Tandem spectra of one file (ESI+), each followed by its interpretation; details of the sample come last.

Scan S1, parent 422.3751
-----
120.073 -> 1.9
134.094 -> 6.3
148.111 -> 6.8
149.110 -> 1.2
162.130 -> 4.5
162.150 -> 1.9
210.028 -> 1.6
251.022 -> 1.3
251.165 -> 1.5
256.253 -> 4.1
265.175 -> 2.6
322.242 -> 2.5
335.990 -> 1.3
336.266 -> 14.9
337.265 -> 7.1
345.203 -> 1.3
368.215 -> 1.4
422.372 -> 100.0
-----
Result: Fragments with one fitting formula: 162.150 C8H20NO2+. Eluted at 9.6 min.

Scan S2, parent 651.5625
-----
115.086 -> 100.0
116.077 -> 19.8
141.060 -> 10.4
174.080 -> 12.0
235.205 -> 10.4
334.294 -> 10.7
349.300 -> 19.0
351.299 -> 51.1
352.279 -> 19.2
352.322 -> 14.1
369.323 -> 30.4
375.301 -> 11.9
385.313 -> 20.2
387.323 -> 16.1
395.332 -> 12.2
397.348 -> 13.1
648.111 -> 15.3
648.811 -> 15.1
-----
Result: Fragments with one fitting formula: 115.086 C5H11N2O+. Eluted at 10.0 min.

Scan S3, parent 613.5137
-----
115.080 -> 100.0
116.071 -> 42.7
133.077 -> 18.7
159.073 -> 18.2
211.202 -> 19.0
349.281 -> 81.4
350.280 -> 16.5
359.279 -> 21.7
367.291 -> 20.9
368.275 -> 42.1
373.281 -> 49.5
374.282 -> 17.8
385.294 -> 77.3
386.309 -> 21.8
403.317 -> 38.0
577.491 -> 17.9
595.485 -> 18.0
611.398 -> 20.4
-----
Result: Precursor loses 2 H2O to 577.491. Fragments with one fitting formula: 116.071 C5H10NO2+. Eluted at 10.0 min.

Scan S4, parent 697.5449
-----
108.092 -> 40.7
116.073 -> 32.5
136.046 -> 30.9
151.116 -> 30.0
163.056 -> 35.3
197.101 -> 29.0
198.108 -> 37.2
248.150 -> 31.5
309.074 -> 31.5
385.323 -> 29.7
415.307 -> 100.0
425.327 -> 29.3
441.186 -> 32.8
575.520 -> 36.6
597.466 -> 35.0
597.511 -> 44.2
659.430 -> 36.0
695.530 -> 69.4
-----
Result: Unknown. Eluted at 10.0 min.

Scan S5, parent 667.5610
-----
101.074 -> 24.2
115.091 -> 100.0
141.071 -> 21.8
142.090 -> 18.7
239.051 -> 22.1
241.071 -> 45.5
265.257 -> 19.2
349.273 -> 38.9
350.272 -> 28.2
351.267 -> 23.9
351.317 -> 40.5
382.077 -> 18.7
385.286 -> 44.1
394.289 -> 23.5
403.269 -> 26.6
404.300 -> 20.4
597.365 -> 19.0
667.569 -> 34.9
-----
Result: Fragments with one fitting formula: 141.071 C11H9+. Eluted at 10.1 min.

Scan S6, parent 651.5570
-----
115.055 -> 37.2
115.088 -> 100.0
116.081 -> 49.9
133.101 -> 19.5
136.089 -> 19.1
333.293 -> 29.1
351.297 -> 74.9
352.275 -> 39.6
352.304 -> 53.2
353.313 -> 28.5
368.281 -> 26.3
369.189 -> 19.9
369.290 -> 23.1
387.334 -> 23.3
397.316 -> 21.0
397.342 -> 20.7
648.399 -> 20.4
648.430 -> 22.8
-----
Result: Fragments with one fitting formula: 133.101 C10H13+, 115.088 C5H11N2O+. Eluted at 10.2 min.

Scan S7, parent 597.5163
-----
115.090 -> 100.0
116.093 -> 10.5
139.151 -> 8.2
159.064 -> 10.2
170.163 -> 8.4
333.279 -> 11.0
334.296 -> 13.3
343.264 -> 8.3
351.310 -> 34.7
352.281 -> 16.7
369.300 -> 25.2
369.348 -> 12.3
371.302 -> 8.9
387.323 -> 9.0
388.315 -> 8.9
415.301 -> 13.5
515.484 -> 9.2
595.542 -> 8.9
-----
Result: Unassigned. Eluted at 10.3 min.

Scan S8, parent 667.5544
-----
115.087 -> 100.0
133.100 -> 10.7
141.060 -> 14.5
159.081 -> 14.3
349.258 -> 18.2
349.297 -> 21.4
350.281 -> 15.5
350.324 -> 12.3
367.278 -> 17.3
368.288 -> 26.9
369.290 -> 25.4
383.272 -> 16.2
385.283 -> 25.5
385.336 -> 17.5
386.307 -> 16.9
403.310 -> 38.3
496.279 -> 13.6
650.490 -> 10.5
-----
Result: Fragments with one fitting formula: 115.087 C5H11N2O+. Eluted at 10.3 min.

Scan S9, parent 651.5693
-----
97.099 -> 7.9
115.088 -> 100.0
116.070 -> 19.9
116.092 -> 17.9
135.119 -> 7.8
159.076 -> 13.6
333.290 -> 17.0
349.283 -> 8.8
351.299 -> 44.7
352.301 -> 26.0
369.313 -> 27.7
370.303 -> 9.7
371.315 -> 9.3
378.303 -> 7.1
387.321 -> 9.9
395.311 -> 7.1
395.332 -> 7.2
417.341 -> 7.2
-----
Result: Fragments with one fitting formula: 116.070 C5H10NO2+. Eluted at 10.4 min.

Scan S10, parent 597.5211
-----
115.087 -> 100.0 = C5H11N2O+
116.072 -> 35.2
133.097 -> 20.0 = C5H13N2O2+
159.074 -> 15.1
209.060 -> 10.4
237.221 -> 12.4 = C16H29O+
238.234 -> 16.8
332.157 -> 8.5
333.291 -> 23.5
334.289 -> 10.5
351.300 -> 20.4 = C21H39N2O2+
352.283 -> 33.9 = C21H38NO3+
369.304 -> 27.7
370.304 -> 9.8
387.332 -> 19.2
401.271 -> 8.5
555.449 -> 26.8
597.521 -> 31.4 = precursor
-----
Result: [M+H]+ of C35H68N2O5; a weak lead is NAOrn 14:0/16:0, CCCCCCCCCCCCCC(=O)OC(CCCCCCCC)CCCCCCC(=O)NC(CCCN)C(=O)O or something close to it. Class: Carboxylic acids and derivatives. Eluted at 10.4 min.

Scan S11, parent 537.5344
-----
281.296 -> 8.5 = C18H37N2+
282.278 -> 100.0 = C18H36NO+
283.282 -> 23.2
299.304 -> 16.4 = C18H39N2O+
-----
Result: [M+H]+ of C34H68N2O2; a weak lead is N-[2-(hexadecanoylamino)ethyl]hexadecanamide, CCCCCCCCCCCCCCCC(=O)NCCNC(=O)CCCCCCCCCCCCCCC or something close to it. Eluted at 10.5 min.
Possible structures for C34H68N2O2 [M+H]+ (probability): N-[2-(hexadecanoylamino)ethyl]hexadecanamide, CCCCCCCCCCCCCCCC(=O)NCCNC(=O)CCCCCCCCCCCCCCC, p=68%; something else, p=32%

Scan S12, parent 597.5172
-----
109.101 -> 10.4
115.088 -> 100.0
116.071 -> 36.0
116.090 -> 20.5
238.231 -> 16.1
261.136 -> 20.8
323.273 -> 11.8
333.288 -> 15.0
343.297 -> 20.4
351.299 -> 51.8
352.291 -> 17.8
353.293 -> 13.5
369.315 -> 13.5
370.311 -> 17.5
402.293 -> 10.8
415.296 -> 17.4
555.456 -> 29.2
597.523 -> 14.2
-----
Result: Ion formula probably C35H69N2O5+. Eluted at 10.5 min.

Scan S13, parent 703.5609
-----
115.086 -> 11.6 = C5H11N2O+
137.068 -> 39.8 = C5H10N2NaO+
251.246 -> 6.0
407.286 -> 12.7
411.322 -> 7.8
464.794 -> 6.5
495.268 -> 6.2
557.359 -> 6.3
559.522 -> 7.4
563.508 -> 8.4 = C33H68N2NaO3+ loss of C7H8O3
589.475 -> 28.3 = C35H66NaO5+ loss of C5H10N2O
590.495 -> 15.6
639.462 -> 6.2
686.552 -> 6.5
700.584 -> 7.6
701.472 -> 10.3
701.555 -> 9.7
703.555 -> 100.0 = precursor
-----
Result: Ion formula probably C40H76N2NaO6+. This ion alone may not settle the call. Eluted at 10.5 min.

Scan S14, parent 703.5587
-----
115.088 -> 7.1
137.070 -> 79.8 = C7H9N2O+
138.075 -> 5.0
227.136 -> 5.1 = C9H20N2NaO3+
326.297 -> 5.0
389.271 -> 7.3
389.362 -> 5.1 = C23H49O4+
401.286 -> 4.9
495.269 -> 5.2
563.499 -> 9.6
589.486 -> 35.1
590.489 -> 9.4
685.550 -> 9.5 = C40H74N2NaO5+ loss of H2O
686.533 -> 17.5 = C40H73NNaO6+ loss of NH3
687.537 -> 6.6
701.485 -> 6.7
701.562 -> 8.1
703.563 -> 100.0 = precursor
-----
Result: Ion formula probably C40H76N2NaO6+. This ion alone may not settle the call. Eluted at 10.5 min.

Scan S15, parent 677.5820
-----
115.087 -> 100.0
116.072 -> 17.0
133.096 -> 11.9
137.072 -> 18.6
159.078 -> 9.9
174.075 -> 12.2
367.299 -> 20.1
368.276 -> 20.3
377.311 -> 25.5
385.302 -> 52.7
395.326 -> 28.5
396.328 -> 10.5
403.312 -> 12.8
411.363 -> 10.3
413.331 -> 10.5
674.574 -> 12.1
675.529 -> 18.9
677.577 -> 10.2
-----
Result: Fragments with one fitting formula: 116.072 C5H10NO2+, 115.087 C5H11N2O+. Eluted at 10.6 min.

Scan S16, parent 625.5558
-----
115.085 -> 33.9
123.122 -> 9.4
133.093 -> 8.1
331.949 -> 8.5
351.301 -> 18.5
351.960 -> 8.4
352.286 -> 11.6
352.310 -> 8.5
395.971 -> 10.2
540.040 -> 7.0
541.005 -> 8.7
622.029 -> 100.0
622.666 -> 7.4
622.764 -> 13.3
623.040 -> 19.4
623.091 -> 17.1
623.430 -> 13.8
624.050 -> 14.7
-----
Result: Fragments with one fitting formula: 115.085 C5H11N2O+. Eluted at 10.7 min.

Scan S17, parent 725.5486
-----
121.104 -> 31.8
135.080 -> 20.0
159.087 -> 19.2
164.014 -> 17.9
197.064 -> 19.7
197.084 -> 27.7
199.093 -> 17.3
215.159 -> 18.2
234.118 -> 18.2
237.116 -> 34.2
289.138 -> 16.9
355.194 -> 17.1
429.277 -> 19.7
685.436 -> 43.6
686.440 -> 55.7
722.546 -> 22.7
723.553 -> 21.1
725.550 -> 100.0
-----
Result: No annotation. Eluted at 10.7 min.

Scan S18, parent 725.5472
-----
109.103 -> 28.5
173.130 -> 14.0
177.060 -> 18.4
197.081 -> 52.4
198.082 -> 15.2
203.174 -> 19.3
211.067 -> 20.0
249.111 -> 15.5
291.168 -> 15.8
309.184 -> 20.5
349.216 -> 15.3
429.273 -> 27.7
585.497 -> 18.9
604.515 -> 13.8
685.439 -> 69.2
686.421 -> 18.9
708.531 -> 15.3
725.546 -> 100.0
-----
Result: Unknown. Eluted at 10.7 min.

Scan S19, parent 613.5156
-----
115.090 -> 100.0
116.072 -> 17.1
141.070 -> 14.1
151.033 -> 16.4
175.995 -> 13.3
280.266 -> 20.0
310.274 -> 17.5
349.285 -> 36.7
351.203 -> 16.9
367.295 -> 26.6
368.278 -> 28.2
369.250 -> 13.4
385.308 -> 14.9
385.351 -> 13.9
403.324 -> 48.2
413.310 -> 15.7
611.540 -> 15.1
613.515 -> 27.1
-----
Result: Fragments with one fitting formula: 141.070 C11H9+, 116.072 C5H10NO2+. Eluted at 10.8 min.

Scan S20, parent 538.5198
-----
115.974 -> 5.9
248.252 -> 5.9
282.232 -> 4.7
282.279 -> 100.0 = C18H36NO+
283.281 -> 38.1
284.267 -> 4.4
300.285 -> 20.3
301.297 -> 11.2
308.324 -> 4.4
425.334 -> 4.7
453.787 -> 5.1
536.479 -> 4.2
-----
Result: A weak lead: Cer 34:1;O2, C34H67NO3, [M+H]+. This scan alone may not settle the call. Eluted at 11.0 min.

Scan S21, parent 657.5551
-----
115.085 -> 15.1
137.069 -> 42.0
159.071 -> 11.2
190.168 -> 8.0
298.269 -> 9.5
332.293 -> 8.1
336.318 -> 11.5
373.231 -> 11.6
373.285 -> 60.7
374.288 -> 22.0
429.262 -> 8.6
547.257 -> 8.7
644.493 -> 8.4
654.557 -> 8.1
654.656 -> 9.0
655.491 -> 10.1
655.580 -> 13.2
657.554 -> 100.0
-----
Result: Fragments with one fitting formula: 115.085 C5H11N2O+. Eluted at 11.0 min.

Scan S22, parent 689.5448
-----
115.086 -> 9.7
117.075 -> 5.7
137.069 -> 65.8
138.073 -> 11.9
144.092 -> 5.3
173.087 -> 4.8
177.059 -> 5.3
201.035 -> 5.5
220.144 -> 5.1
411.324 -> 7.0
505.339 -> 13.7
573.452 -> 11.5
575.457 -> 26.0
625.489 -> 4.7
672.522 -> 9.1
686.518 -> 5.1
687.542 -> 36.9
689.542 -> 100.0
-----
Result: Precursor loses NH3 to 672.522. Fragments with one fitting formula: 115.086 C5H11N2O+. Eluted at 11.1 min.

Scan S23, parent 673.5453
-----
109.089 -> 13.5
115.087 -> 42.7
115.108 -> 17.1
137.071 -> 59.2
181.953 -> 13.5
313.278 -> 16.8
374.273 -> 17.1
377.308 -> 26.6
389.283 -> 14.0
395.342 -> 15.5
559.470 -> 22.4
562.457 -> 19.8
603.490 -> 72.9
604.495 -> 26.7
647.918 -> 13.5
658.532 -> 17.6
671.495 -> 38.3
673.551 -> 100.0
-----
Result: Fragments with one fitting formula: 115.087 C5H11N2O+. Eluted at 11.1 min.

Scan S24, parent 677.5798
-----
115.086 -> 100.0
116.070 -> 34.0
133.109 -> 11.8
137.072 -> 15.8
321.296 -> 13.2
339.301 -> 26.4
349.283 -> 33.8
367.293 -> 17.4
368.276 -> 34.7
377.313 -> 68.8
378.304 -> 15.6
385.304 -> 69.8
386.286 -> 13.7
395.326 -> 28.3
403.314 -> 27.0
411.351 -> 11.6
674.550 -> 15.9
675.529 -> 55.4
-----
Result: Fragments with one fitting formula: 116.070 C5H10NO2+, 115.086 C5H11N2O+. Eluted at 11.1 min.

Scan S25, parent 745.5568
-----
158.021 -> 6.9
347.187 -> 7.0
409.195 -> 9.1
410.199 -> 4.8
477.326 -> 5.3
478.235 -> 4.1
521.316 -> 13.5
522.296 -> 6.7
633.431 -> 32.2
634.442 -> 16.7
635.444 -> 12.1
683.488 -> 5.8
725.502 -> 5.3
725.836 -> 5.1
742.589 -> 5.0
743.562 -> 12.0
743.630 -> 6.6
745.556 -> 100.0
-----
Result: Ion formula probably C45H77O8+. This scan alone may not settle the call. Eluted at 11.2 min.

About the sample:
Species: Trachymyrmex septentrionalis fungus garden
Acquired on: maXis
Study design: Fungus gardens of the ant Trachymyrmex septentrionalis were extracted and profiled by LC-MS/MS for metabolomics. Samples are numbered fungus garden extracts with no explicit treatment groups, alongside methanol blanks and standard mixes.
Method: C18 UHPLC, maXis Q-TOF ESI
Extract: DCM:MeOH 2:1
Material: fungus garden
Project: 20180213 NSF FGA metadata MassIVE
